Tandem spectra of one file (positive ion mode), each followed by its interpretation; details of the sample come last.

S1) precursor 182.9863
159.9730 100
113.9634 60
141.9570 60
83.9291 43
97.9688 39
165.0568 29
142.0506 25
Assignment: Reads as inorganic or metal-containing ion. Estimated probability 0.80. It comes off at 256 s.

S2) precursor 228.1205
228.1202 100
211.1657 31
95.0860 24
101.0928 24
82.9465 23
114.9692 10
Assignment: Tentative composition C9H19NNaO4+. This ion alone may not settle the call. It comes off at 264 s.

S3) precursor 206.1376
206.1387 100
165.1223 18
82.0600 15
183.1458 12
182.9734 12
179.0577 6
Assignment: Tentative composition C9H20NO4+. This scan alone may not settle the call. It comes off at 253 s.

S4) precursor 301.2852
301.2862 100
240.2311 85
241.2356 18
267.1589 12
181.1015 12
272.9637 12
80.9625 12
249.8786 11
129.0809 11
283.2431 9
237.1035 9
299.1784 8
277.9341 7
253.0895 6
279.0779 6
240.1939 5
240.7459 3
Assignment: Composition C17H37N2O2+; not identified further. This scan alone may not settle the call. It comes off at 278 s.

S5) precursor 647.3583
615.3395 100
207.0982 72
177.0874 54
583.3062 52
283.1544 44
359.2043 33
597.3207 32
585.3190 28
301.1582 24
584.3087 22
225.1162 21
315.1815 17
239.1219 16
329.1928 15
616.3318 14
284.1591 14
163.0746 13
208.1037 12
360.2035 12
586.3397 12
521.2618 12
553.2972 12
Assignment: Composition C24H47N12O9+; not identified further. This scan alone may not settle the call. Estimated probability 0.94. It comes off at 263 s.
Peak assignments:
- 163.0746 = C10H11O2+
- 553.2972 = C21H37N12O6+ loss of C3H10O3
- 583.3062 = C22H39N12O7+ loss of C2H8O2
- 585.3190 = C22H41N12O7+ loss of C2H6O2
- 586.3397 = C23H44N11O7+ loss of CH3NO2
- 597.3207 = C23H41N12O7+ loss of CH6O2

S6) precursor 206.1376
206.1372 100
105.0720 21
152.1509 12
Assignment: Tentative composition C9H20NO4+. This scan alone may not settle the call. It comes off at 265 s.

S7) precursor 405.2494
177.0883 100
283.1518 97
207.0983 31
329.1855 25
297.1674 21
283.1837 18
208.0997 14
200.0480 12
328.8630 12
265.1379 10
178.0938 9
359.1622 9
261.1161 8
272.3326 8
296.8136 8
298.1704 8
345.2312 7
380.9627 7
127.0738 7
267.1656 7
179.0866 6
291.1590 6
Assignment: Tentative composition C16H33N6O6+. This scan alone may not settle the call. Estimated probability 0.74. It comes off at 255 s.
Peak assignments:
- 177.0883 = C7H9N6+
- 267.1656 = C9H23N4O5+
- 297.1674 = C14H23N3O4+•

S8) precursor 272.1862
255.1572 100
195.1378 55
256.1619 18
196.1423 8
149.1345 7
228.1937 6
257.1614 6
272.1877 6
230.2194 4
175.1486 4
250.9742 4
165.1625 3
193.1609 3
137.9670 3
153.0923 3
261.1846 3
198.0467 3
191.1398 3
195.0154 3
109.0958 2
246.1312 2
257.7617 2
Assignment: Tentative composition C14H26NO4+. This scan alone may not settle the call. Estimated probability 0.84. It comes off at 266 s.
Peak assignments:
- 195.1378 = C12H19O2+ loss of C2H7NO2
- 255.1572 = C14H23O4+ loss of NH3
- 272.1877 = precursor

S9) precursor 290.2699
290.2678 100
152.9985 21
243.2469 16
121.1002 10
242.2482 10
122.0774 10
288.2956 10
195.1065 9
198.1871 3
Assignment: Tentative composition C16H36NO3+. This scan alone may not settle the call. It comes off at 279 s.

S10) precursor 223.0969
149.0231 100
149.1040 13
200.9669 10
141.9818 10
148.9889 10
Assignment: C12H15O4+; most likely C12H14O4 as [M+H]+. No structure assigned. Estimated probability 0.90. It comes off at 251 s.
Possible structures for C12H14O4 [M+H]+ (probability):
- Diethyl phthalate, CCOC(=O)c1ccccc1C(=O)OCC 0.32
- Monobutyl phthalate, CCCCOC(=O)c1ccccc1C(=O)O 0.12
- something else 0.56
Peak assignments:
- 149.0231 = C8H5O3+ loss of C4H10O

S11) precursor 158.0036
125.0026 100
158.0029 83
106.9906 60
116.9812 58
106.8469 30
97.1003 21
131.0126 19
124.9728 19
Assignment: Likely calcium adduct ion: CaC8H6O+. Estimated probability 0.66. It comes off at 282 s.

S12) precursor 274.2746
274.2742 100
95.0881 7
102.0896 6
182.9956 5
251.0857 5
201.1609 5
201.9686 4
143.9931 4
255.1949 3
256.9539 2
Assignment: Composition C16H36NO2+; not identified further. It comes off at 278 s.

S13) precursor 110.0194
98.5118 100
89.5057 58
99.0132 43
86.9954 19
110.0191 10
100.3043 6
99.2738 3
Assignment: Likely magnesium adduct ion: MgC2H7O2Na+. This scan alone may not settle the call. Estimated probability 0.68. It comes off at 281 s.

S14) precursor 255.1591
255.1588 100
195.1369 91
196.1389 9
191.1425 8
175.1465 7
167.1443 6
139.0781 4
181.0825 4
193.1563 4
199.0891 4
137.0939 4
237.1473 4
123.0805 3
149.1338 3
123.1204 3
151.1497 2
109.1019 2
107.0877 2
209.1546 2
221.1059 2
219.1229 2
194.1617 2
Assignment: C14H23O4+; most likely C14H22O4 as [M+H]+. No structure assigned. This scan alone may not settle the call. Estimated probability 0.85. It comes off at 266 s.
Peak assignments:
- 191.1425 = C13H19O+ loss of CH2O2 + H2O
- 195.1369 = C12H19O2+ loss of C2H4O2
- 255.1588 = precursor

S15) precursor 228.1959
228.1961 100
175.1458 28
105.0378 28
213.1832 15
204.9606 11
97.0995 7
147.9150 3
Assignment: Tentative composition C13H26NO2+. This scan alone may not settle the call. It comes off at 267 s.

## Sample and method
Species: Homo sapiens
Instrument: maXis
Preparation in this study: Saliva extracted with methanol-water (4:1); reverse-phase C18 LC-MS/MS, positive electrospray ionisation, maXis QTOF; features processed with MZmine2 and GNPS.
Extract: methanol-water (4:1)
Dentition stage: Mixed
Method: C18 reverse phase, ESI positive, maXis
Clinical group: healthy, caries free
Material: saliva
Data set: Children Saliva
Accession: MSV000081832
